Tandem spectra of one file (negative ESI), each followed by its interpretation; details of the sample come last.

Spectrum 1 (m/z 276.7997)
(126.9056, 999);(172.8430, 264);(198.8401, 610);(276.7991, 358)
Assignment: Reads as inorganic or metal-containing ion. A better scan would help confirm this. Observed at 39 s.

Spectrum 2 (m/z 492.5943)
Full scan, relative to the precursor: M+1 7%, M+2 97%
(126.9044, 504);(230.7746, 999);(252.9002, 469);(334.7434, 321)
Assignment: Reads as inorganic or metal-containing ion. A better scan would help confirm this. Observed at 320 s.

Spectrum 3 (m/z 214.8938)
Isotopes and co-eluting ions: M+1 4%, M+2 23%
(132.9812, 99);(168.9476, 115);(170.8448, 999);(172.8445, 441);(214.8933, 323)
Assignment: Reads as inorganic or metal-containing ion. A better scan would help confirm this. Observed at 46 s.

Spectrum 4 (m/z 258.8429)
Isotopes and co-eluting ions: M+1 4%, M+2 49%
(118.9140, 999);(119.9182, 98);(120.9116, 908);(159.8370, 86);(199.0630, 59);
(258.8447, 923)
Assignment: Reads as inorganic or metal-containing ion. A better scan would help confirm this. Observed at 59 s.

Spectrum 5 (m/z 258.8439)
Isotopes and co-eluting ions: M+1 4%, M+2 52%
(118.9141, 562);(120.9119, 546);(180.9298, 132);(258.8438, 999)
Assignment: Reads as inorganic or metal-containing ion. Observed at 37 s.

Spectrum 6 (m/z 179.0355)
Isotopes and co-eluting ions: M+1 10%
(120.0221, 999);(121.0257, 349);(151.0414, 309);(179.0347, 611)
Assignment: Ion C9H7O4-, likely [M-H]- of C9H8O4; structure open. A better scan would help confirm this. Observed at 272 s.
Possible structures for C9H8O4 [M-H]- (probability): 4-Hydroxyphenylpyruvate, O=C(O)C(=O)Cc1ccc(O)cc1, p=0.14; 3-hydroxy-6-methoxy-3H-2-benzofuran-1-one, COc1ccc2c(c1)C(=O)OC2O, p=0.07; other, p=0.79
Peak assignments: m/z 179.0347 C9H7O4- (precursor); m/z 120.0221 C7H4O2-•

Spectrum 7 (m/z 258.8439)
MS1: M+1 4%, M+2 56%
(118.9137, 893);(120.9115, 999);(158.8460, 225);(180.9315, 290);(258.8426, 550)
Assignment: Reads as inorganic or metal-containing ion. Observed at 35 s.

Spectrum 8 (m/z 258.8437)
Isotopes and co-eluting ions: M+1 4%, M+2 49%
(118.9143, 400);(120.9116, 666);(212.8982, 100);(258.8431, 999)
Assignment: Reads as inorganic or metal-containing ion. Observed at 50 s.

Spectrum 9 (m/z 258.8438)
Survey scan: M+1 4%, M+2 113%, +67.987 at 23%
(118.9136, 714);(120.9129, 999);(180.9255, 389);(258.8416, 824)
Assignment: Reads as inorganic or metal-containing ion. A better scan would help confirm this. Observed at 33 s.

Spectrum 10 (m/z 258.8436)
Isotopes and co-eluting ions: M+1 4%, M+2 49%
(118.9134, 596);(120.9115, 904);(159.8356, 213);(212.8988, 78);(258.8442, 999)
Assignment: Reads as inorganic or metal-containing ion. A better scan would help confirm this. Observed at 46 s.

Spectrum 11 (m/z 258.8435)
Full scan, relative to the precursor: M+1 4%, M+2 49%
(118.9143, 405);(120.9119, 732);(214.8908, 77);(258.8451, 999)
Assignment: Reads as inorganic or metal-containing ion. A better scan would help confirm this. Observed at 48 s.

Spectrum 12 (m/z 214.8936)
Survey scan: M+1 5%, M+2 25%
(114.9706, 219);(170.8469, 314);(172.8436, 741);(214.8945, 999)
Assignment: Reads as inorganic or metal-containing ion. A better scan would help confirm this. Observed at 52 s.

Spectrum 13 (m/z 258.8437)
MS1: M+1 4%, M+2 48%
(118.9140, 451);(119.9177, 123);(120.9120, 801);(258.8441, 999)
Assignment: Reads as inorganic or metal-containing ion. Observed at 42 s.

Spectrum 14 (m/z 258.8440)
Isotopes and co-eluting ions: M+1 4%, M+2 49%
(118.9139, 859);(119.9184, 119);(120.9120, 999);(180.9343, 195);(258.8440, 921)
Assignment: Reads as inorganic or metal-containing ion. Observed at 43 s.

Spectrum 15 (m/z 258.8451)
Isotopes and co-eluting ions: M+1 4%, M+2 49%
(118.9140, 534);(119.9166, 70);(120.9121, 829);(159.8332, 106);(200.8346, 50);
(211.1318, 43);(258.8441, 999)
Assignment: Reads as inorganic or metal-containing ion. A better scan would help confirm this. Observed at 58 s.

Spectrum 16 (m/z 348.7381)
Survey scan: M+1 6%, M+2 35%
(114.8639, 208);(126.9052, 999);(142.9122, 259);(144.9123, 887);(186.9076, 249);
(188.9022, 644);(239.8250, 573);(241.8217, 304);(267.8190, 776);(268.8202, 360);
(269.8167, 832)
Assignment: Reads as inorganic or metal-containing ion. Observed at 37 s.

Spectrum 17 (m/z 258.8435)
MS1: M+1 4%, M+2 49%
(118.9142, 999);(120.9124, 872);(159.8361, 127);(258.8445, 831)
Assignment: Reads as inorganic or metal-containing ion. A better scan would help confirm this. Observed at 51 s.

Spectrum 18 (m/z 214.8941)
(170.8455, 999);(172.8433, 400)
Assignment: Reads as inorganic or metal-containing ion. A better scan would help confirm this. The spectrum may be mixed. Observed at 37 s.

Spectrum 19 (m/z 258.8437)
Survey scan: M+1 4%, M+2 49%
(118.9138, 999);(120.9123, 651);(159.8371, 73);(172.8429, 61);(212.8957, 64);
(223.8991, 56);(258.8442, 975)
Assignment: Reads as inorganic or metal-containing ion. A better scan would help confirm this. Observed at 57 s.

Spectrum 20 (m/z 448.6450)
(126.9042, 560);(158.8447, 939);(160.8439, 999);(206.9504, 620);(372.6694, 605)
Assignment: Reads as inorganic or metal-containing ion. A better scan would help confirm this. Observed at 321 s.

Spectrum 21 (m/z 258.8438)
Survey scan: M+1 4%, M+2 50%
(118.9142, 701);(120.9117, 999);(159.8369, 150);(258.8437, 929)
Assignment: Reads as inorganic or metal-containing ion. A better scan would help confirm this. Observed at 52 s.

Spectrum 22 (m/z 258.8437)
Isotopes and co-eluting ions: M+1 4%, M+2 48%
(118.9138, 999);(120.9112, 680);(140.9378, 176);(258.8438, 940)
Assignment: Reads as inorganic or metal-containing ion. A better scan would help confirm this. Observed at 40 s.

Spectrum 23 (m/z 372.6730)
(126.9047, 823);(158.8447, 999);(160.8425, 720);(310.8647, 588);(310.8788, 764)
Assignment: Reads as inorganic or metal-containing ion. Observed at 307 s.

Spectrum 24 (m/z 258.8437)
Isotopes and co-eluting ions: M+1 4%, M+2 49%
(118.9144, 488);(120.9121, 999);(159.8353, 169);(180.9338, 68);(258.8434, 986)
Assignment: Reads as inorganic or metal-containing ion. A better scan would help confirm this. Observed at 44 s.

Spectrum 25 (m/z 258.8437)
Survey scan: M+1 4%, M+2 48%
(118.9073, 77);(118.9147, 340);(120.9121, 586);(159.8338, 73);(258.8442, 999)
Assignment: Reads as inorganic or metal-containing ion. A better scan would help confirm this. Observed at 47 s.

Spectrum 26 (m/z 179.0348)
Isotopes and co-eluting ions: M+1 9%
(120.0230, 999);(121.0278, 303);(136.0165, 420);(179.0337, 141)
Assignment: Ion formula probably C9H7O4-. A better scan would help confirm this. Observed at 282 s.

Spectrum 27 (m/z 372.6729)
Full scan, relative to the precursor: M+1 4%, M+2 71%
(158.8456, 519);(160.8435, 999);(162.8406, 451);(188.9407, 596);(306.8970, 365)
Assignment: Reads as inorganic or metal-containing ion. A better scan would help confirm this. Observed at 316 s.

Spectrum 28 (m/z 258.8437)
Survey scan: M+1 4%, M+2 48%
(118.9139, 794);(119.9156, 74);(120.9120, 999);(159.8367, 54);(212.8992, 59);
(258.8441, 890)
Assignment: Reads as inorganic or metal-containing ion. A better scan would help confirm this. Observed at 53 s.

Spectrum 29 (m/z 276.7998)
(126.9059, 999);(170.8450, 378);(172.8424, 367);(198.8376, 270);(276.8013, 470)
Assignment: Reads as inorganic or metal-containing ion. Observed at 37 s.

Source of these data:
Organism: Asparagopsis taxiformis
Acquired on: Bruker timsTOF
Material: gametophyte thalli
Sampling year: 2022
Time: Winter
Sample metadata: site: Shikmona; fractiontype: D'; temp: 21
Study: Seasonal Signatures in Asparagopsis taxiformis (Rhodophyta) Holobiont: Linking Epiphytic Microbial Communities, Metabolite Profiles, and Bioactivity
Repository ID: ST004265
